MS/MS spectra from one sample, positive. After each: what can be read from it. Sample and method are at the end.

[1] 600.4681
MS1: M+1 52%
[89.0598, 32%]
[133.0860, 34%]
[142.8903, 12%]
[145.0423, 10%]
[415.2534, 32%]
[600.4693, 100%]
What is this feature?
Tentatively Polidocanol, CCCCCCCCCCCCOCCOCCOCCOCCOCCOCCOCCOCCOCCO or a related isomer (C30H62O10, [M+NH4]+). Likely class: Organooxygen compounds. It comes off at 1598 s. Collision energy 21.
Ranked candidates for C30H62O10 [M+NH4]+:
- Polidocanol, CCCCCCCCCCCCOCCOCCOCCOCCOCCOCCOCCOCCOCCO: 0.60
- CCCCCCOCCOCCOCCOCCOCCOCCOCCOCCOCCOCCCCCC: 0.07
- CCCCCCCOCCOCCOCCOCCOCCOCCOCCOCCOCCOCCCCC: 0.06
- not listed: 0.27
Peak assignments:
- 600.4693 C30H66NO10+ (precursor)
- 415.2534 C18H39O10+
- 133.0860 C6H13O3+
- 89.0598 C4H9O2+

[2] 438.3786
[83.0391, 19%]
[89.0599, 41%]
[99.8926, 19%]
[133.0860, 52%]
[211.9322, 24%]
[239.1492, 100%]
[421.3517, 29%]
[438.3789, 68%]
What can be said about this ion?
Ion C23H52NO6+, likely [M+NH4]+ of C23H48O6; structure open. Likely class: Organooxygen compounds. It comes off at 1598 s. Collision energy 21.
Ranked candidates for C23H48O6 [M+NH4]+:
- 2-[2-[2-[2-(2-tridecoxyethoxy)ethoxy]ethoxy]ethoxy]ethanol, CCCCCCCCCCCCCOCCOCCOCCOCCOCCO: 0.15
- CCCCCCCCCCCC(C)OCCOCCOCCOCCOCCO (in silico): 0.05
- not listed: 0.80
Peak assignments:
- 438.3789 C23H52NO6+ (precursor)
- 421.3517 C23H49O6+ (loss of NH3)
- 239.1492 C10H23O6+

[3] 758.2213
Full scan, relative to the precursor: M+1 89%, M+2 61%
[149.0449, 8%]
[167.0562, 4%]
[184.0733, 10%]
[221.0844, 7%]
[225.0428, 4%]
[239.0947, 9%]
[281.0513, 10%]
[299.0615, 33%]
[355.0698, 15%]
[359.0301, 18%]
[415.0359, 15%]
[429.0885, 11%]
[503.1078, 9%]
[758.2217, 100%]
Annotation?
Unassigned. It comes off at 1598 s. Collision energy 21.

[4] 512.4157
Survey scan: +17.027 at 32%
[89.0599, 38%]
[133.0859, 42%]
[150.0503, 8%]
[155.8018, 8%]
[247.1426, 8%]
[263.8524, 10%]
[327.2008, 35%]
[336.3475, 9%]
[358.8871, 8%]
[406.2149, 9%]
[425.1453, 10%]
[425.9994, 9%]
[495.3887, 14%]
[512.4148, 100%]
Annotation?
Tentative composition C26H58NO8+. It comes off at 1599 s. Collision energy 21.
Ranked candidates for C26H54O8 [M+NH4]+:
- Dodecylheptaglycol, CCCCCCCCCCCCOCCOCCOCCOCCOCCOCCOCCO: 0.30
- not listed: 0.70
Peak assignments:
- 512.4148 C26H58NO8+ (precursor)
- 495.3887 C26H55O8+ (loss of NH3)
- 327.2008 C14H31O8+
- 133.0859 C6H13O3+
- 89.0599 C4H9O2+

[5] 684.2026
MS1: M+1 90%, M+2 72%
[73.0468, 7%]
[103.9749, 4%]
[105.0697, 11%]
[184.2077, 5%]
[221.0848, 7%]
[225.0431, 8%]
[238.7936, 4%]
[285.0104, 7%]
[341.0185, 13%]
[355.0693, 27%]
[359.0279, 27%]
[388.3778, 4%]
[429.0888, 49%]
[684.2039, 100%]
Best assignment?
Reads as siloxane background ion. It comes off at 1600 s. Collision energy 21.

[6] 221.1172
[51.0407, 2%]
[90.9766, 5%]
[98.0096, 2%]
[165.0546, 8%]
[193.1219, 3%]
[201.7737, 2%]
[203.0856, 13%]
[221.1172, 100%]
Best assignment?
Composition C13H17O3+; not identified further. A better scan would help confirm this. It comes off at 1600 s. Collision energy 21.

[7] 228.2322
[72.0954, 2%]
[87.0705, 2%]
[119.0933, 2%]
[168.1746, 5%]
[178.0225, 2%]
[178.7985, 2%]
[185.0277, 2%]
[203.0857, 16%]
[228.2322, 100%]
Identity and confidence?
Composition C14H30NO+; not identified further. A better scan would help confirm this. It comes off at 1601 s. Collision energy 21.

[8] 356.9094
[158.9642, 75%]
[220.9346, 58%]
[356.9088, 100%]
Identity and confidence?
Reads as inorganic or metal-containing ion. A better scan would help confirm this. It comes off at 1601 s. Collision energy 21.

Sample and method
Sample origin: Homo sapiens; human cytomegalovirus
Instrument: Thermo Orbitrap Exploris 240
Study design: Human foreskin fibroblasts infected with HCMV were treated with the viral DNA synthesis inhibitor phosphonoacetic acid or water vehicle. The study tests whether late viral gene expression is required for the increase in phosphatidylcholine lipids seen in infection.
Strain: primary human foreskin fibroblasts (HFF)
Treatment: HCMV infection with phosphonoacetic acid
Material: cultured primary fibroblast cells
Time: 72 hours post infection
Method: positive mode, reversed phase C18
Dose: 100 ug/mL
Study: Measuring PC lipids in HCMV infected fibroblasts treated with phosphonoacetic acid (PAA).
